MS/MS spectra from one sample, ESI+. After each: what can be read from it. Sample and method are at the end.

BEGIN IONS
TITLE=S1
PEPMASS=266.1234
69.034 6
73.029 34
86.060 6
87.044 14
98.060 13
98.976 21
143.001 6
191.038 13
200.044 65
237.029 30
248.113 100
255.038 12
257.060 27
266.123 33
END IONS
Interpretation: Ion C10H20NO7+, likely [M+H]+ of C10H19NO7; structure open. Retention 81 s.

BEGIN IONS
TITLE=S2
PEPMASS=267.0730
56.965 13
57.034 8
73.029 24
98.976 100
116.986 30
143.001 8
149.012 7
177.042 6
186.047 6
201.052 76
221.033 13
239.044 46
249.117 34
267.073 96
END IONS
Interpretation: By mass alone: 73.029 C3H5O2+, 57.034 C3H5O+. Retention 83 s.

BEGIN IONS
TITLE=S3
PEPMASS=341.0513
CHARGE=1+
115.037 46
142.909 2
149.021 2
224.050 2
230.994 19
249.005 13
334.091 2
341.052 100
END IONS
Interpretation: Tentatively O=S(=O)(O)CC1OC(OCC(O)CO)C(O)C(O)C1O or a related isomer (C9H18O10S, [M+Na]+). Retention 85 s.
Peak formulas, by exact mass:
  115.037 C3H8NaO3+
  249.005 C6H10NaO7S+ (loss of C3H8O3)
  341.052 precursor
Candidates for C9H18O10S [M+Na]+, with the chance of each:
  O=S(=O)(O)CC1OC(OCC(O)CO)C(O)C(O)C1O, p=0.70
  O=S(=O)(O)CC1OC(OC(CO)CO)C(O)C(O)C1O, p=0.13
  not listed, p=0.17

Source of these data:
Acquired on: Thermo Q-Exactive Focus
Sample metadata: run type: pooled QC
Study: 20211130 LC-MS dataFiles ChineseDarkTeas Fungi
